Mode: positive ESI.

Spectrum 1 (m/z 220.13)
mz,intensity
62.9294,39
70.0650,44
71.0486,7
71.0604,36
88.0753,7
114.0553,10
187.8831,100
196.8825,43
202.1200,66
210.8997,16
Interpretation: Fragments with one fitting formula: 114.0553 C5H8NO2+, 88.0753 C4H10NO+, 71.0604 C3H7N2+, 70.0650 C4H8N+. Often a marker: 70.0650 (proline immonium); isomers are possible. tR 596 s.

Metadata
Sample origin: Homo sapiens
Mass spectrometer: Q Exactive
Study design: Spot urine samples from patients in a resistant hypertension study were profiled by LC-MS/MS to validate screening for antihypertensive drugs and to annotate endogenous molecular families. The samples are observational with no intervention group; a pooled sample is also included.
This injection: clinical group: resistant hypertension patients; extract: chloroform/methanol/water (1:3:1); smoking: NonSmoker; material: urine; method: pHILIC, Q Exactive, positive mode MS/MS
Title: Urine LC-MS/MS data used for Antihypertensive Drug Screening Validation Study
